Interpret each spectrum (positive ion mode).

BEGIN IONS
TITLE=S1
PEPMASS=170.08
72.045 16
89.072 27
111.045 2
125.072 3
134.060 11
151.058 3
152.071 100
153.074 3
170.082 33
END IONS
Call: By mass alone: 89.072 C3H9N2O+, 72.045 C3H6NO+. tR 2.7 min.

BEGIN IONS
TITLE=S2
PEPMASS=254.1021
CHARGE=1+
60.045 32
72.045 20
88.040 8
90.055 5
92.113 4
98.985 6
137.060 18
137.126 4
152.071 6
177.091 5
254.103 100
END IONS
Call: By mass alone: 90.055 C3H8NO2+, 88.040 C3H6NO2+, 72.045 C3H6NO+, 60.045 C2H6NO+. tR 2.9 min.

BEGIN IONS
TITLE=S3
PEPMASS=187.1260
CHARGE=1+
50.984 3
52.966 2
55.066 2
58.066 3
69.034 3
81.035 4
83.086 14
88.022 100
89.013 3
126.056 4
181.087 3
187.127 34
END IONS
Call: By mass alone: 83.086 C6H11+. tR 2.8 min.

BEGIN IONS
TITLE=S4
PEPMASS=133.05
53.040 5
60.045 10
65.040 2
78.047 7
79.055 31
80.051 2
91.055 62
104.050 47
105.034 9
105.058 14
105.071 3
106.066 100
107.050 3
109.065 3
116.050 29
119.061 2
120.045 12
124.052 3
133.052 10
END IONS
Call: By mass alone: 79.055 C6H7+, 60.045 C2H6NO+, 53.040 C4H5+. tR 2.8 min.

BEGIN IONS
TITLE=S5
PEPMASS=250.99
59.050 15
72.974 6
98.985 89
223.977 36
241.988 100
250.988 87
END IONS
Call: Likely inorganic or metal-containing ion. Confidence 0.80. tR 3.0 min.

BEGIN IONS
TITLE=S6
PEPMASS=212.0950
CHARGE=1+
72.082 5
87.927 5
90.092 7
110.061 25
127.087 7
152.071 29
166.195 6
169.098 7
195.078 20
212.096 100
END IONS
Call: By mass alone: 90.092 C4H12NO+, 72.082 C4H10N+. tR 3.0 min.

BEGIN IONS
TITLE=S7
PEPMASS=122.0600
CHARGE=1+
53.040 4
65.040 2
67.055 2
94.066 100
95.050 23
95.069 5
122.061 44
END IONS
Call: By mass alone: 95.050 C6H7O+, 94.066 C6H8N+. tR 2.8 min.

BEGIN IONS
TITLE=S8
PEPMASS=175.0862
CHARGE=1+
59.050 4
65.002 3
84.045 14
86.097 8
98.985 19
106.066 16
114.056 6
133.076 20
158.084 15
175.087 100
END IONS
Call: By mass alone: 133.076 C8H9N2+, 114.056 C5H8NO2+, 106.066 C7H8N+, 84.045 C4H6NO+, 59.050 C3H7O+. Commonly read as 84.045 (glutamate or glutamine fragment), though other structures fit. tR 2.9 min.

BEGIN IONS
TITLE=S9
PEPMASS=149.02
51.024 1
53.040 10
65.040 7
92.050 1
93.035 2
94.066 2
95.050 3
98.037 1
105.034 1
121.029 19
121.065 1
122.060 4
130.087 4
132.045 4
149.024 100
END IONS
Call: By mass alone: 93.035 C6H5O+, 65.040 C5H5+. tR 2.9 min.

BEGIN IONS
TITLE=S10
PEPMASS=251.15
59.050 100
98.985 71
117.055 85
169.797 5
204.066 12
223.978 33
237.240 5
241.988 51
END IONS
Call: By mass alone: 117.055 C5H9O3+, 59.050 C3H7O+. tR 2.7 min.

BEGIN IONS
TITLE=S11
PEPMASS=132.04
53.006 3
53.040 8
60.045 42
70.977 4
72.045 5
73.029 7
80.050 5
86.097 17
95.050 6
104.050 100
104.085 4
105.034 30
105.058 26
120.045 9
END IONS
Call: By mass alone: 60.045 C2H6NO+. tR 2.8 min.

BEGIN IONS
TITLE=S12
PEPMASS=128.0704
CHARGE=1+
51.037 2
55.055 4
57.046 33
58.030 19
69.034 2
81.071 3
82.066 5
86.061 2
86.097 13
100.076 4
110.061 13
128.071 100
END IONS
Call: By mass alone: 110.061 C6H8NO+, 100.076 C5H10NO+, 82.066 C5H8N+, 81.071 C6H9+, 69.034 C4H5O+, 58.030 C2H4NO+, 57.046 C2H5N2+. tR 2.8 min.

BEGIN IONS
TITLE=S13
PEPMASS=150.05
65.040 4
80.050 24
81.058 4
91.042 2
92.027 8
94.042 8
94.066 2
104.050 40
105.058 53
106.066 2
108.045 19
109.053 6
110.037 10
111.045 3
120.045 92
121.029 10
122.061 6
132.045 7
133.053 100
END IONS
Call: Not annotated. tR 3.0 min.

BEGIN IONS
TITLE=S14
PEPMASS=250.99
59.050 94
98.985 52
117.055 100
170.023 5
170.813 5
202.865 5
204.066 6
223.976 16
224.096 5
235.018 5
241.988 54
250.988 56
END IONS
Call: Likely inorganic or metal-containing ion. A better scan would help confirm this. Confidence 0.78. tR 2.7 min.

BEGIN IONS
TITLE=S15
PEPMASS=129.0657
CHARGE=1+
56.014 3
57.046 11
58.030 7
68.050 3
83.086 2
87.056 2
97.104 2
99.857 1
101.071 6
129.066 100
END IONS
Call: By mass alone: 101.071 C4H9N2O+, 87.056 C3H7N2O+, 68.050 C4H6N+, 58.030 C2H4NO+, 57.046 C2H5N2+, 56.014 C2H2NO+. tR 2.7 min.

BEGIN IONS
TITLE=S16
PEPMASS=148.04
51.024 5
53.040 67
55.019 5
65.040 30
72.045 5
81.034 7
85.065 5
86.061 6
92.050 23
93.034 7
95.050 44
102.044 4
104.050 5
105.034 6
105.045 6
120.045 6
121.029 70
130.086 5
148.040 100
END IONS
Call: By mass alone: 104.050 C7H6N+, 93.034 C6H5O+, 92.050 C6H6N+, 86.061 C4H8NO+, 85.065 C5H9O+, 81.034 C5H5O+, 72.045 C3H6NO+, 65.040 C5H5+, 55.019 C3H3O+, 53.040 C4H5+, 51.024 C4H3+. tR 2.8 min.

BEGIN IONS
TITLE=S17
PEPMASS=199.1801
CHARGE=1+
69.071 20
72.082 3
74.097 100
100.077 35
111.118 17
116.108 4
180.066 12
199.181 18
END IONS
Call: By mass alone: 111.118 C8H15+, 100.077 C5H10NO+, 74.097 C4H12N+, 69.071 C5H9+. tR 2.8 min.

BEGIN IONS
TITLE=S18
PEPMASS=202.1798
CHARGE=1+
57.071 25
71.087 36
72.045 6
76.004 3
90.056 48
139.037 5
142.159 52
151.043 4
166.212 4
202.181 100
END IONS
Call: By mass alone: 142.159 C9H20N+, 90.056 C3H8NO2+, 72.045 C3H6NO+, 71.087 C5H11+, 57.071 C4H9+. tR 3.0 min.

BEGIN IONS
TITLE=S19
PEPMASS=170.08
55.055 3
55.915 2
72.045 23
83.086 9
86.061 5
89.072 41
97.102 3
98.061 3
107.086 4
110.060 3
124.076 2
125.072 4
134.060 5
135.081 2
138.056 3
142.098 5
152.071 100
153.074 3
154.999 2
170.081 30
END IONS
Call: By mass alone: 89.072 C3H9N2O+, 72.045 C3H6NO+. tR 3.0 min.

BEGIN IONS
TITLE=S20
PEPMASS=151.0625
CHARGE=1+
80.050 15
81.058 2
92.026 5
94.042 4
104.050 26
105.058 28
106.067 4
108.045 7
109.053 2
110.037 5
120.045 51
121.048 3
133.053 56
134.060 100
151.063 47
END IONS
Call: By mass alone: 108.045 C6H6NO+, 104.050 C7H6N+, 80.050 C5H6N+. tR 2.8 min.

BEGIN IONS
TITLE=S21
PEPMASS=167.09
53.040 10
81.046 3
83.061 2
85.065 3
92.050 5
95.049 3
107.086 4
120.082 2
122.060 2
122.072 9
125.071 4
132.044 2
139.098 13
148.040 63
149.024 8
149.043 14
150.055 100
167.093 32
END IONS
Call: By mass alone: 53.040 C4H5+. tR 2.9 min.

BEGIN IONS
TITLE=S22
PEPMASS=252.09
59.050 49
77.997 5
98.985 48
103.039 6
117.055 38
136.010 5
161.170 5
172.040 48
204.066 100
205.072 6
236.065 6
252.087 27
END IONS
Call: By mass alone: 117.055 C5H9O3+, 103.039 C4H7O3+, 59.050 C3H7O+. tR 2.7 min.

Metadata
Organism: Sphingomonas_sp
Instrument: Q Exactive
Study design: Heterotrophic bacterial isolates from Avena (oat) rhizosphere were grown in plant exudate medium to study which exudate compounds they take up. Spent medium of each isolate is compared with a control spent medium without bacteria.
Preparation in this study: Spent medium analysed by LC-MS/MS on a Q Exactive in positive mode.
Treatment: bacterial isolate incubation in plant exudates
Strain: URHD0057
Method: Q Exactive, positive mode, LC-MS/MS
Material: spent medium
Data set: Avena isolates exudates uptake
